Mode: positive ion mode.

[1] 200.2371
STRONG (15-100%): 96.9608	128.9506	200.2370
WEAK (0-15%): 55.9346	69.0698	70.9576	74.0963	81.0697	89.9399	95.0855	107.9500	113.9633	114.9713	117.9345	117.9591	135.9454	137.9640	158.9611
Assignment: Composition C13H30N+; not identified further. This scan alone may not settle the call. Much of the strong signal is not assigned to this ion. RT = 9.8 min

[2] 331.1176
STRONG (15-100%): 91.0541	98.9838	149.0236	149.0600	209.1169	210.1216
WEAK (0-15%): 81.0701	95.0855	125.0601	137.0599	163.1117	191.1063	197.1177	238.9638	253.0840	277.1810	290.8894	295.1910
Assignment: Composition C18H19O6+; not identified further. This scan alone may not settle the call. RT = 9.8 min

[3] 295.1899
STRONG (15-100%): 115.0388 [C5H7O3+]	129.0182 [C5H5O4+]	157.0493 [C7H9O4+]	158.0522	209.1168 [C12H17O3+ (loss of C5H10O)]
WEAK (0-15%): 95.0850	105.0185	116.0412	121.1012	125.0599	127.1111	133.0494	149.0229 [C8H5O3+]	149.9506	163.0993	163.1115	188.8634	238.2513
Assignment: C17H27O4+; most likely C17H26O4 as [M+H]+. No structure assigned. RT = 9.9 min

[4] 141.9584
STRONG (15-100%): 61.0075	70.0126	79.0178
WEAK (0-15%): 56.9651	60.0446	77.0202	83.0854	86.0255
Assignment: Unassigned. RT = 9.9 min

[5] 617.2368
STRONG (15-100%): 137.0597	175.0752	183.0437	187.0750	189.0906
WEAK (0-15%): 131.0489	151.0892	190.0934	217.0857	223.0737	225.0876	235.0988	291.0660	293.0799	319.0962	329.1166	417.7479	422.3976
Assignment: Tentative formulas, best first: C27H41N2O12S+ (90% of fragment height). By mass alone: 137.0597 C8H9O2+. RT = 9.9 min

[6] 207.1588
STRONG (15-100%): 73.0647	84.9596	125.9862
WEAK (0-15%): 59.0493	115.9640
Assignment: C10H23O4+; most likely C10H22O4 as [M+H]+. No structure assigned. Much of the strong signal is not assigned to this ion. RT = 9.9 min

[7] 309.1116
STRONG (15-100%): 309.1114 [precursor]
WEAK (0-15%): 59.0492 [C3H7O+]	93.0701 [C7H9+]	136.9371	159.0801 [C11H11O+]	205.1215	274.2594	277.0850 [C18H13O3+ (loss of CH4O)]	291.1954	294.0883 [C18H14O4+•]
Assignment: Best ion formula, uncertain: C19H17O4+. RT = 10.0 min.
Chance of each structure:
  1,5-Bis(4-hydroxy-3-methoxyphenyl)-1,4-pentadien-3-one, COc1cc(C=CC(=O)C=Cc2ccc(O)c(OC)c2)ccc1O as [M+H-H2O]+: 0.12
  12-methoxy-2,2-dimethylpyrano[2,3-b]xanthen-11-one, COc1c2c(cc3oc4ccccc4c(=O)c13)C=CC(C)(C)O2 as [M+H]+: 0.05
  5-methoxy-2,2-dimethylpyrano[2,3-b]xanthen-11-one, COc1c2c(cc3c(=O)c4ccccc4oc13)OC(C)(C)C=C2 as [M+H]+: 0.04
  something else: 0.79

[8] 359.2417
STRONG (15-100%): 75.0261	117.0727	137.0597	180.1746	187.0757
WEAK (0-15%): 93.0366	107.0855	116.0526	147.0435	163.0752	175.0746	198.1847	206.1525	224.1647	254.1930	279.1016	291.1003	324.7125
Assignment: By mass alone: 137.0597 C8H9O2+, 107.0855 C8H11+. RT = 10.0 min

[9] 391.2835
STRONG (15-100%): 131.0490 [C9H7O+]	149.0231 [C8H5O3+]	161.0594 [C10H9O2+]
WEAK (0-15%): 75.0258	80.0836	83.0852 [C6H11+]	103.0544 [C8H7+]	109.0643	114.0913	125.0962	132.0520	153.0549	196.1694	199.1331	203.0701 [C12H11O3+]	232.0975	245.1375	301.1413
Assignment: C24H39O4+; most likely C24H38O4 as [M+H]+. No structure assigned. Likely class: Benzene and substituted derivatives. RT = 10.0 min.
Chance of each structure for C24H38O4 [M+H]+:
  Diisooctyl phthalate, CC(C)CCCCCOC(=O)c1ccccc1C(=O)OCCCCCC(C)C: 0.04
  Dioctyl Phthalate, CCCCCCCCOC(=O)c1ccccc1C(=O)OCCCCCCCC: 0.04
  Di-n-2-propylpentylphthalate, CCCC(CCC)COC(=O)c1ccccc1C(=O)OCC(CCC)CCC: 0.04
  something else: 0.88

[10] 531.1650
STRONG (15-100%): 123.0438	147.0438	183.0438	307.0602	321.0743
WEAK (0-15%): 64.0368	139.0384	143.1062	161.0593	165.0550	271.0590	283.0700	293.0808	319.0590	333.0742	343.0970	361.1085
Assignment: Tentative formulas, best first: C30H27O9+ (90% of fragment height). If C30H27O9+: main product ions: 343.0970 C22H15O4+, 333.0742 C20H13O5+, 321.0743 C19H13O5+, 319.0590 C19H11O5+, 307.0602 C18H11O5+, 293.0808 C18H13O4+, 271.0590 C15H11O5+, 183.0438 C12H7O2+, 165.0550 C9H9O3+, 161.0593 C10H9O2+, 147.0438 C9H7O2+, 143.1062 C8H15O2+, 139.0384 C7H7O3+, 123.0438 C7H7O2+. RT = 10.0 min

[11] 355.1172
STRONG (15-100%): 131.0486 [C9H7O+]	135.0439 [C8H7O2+]	161.0597 [C10H9O2+]	161.0960 [C11H13O+]	177.0909 [C11H13O2+]	203.0698 [C12H11O3+]	249.1842
WEAK (0-15%): 75.0260	118.0777	137.0597 [C8H9O2+]	149.0596 [C9H9O2+]	176.1197	204.0746	215.0697 [C13H11O3+]	277.0848 [C18H13O3+ (loss of C2H6O3)]	282.0880 [C17H14O4+•]	307.0959 [C19H15O4+ (loss of CH4O2)]	337.1074 [C20H17O5+ (loss of H2O)]
Assignment: C20H19O6+; most likely C20H18O6 as [M+H]+. No structure assigned. RT = 10.0 min

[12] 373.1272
STRONG (15-100%): 131.0486 [C9H7O+]	135.0440 [C8H7O2+]	137.0599 [C8H9O2+]	151.0389 [C8H7O3+]	161.0596 [C10H9O2+]	191.0700 [C11H11O3+]	203.0701 [C12H11O3+]	205.0498 [C11H9O4+]
WEAK (0-15%): 75.0258	149.0594 [C9H9O2+]	153.0543	175.0750 [C11H11O2+]	189.0541	201.0548 [C12H9O3+]	204.0727	277.0851 [C18H13O3+ (loss of C2H8O4)]	309.1109	337.1061
Assignment: C20H21O7+; most likely C20H20O7 as [M+H]+. No structure assigned. RT = 10.0 min

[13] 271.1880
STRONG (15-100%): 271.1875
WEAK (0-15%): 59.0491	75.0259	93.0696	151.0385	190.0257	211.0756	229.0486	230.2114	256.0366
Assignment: By mass alone: 59.0491 C3H7O+. RT = 10.1 min

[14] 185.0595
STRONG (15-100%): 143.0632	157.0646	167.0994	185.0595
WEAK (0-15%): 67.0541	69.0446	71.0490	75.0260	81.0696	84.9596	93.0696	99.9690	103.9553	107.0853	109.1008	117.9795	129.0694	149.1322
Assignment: Best ion formula, uncertain: C12H9O2+. RT = 10.2 min

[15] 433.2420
STRONG (15-100%): 97.1011 [C7H13+]	125.0960 [C8H13O+]	171.1011 [C9H15O3+]	227.1277 [C12H19O4+]	245.1382 [C12H21O5+]
WEAK (0-15%): 55.0544 [C4H7+]	83.0854 [C6H11+]	93.0699	107.0857 [C8H11+]	135.0803 [C9H11O+]	153.0914 [C9H13O2+]	153.9820	189.1130	255.9705	288.7344	409.1535
Assignment: Best ion formula, uncertain: C21H37O9+. RT = 10.2 min

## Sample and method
Listed for the study as a whole: Aspergillaceae sp., Meruliaceae sp.
Acquired on: Q Exactive Plus
Study design: Thirty wood species were naturally inoculated, wetted and held at high humidity to study microbial growth. Ethanol swab extracts of the microbial growth (SE) and methanol/water extracts of unwetted wood shavings (WS) were analysed by LC-MS/MS to relate wood chemistry to microbial growth.
Material: surface swab of wetted wood coupon (microbial growth)
Method: reverse phase LC-MS/MS, Q Exactive Plus
Extract: ethanol swab extract
Data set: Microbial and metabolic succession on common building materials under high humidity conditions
Keywords: metabolomics, built environment, wood
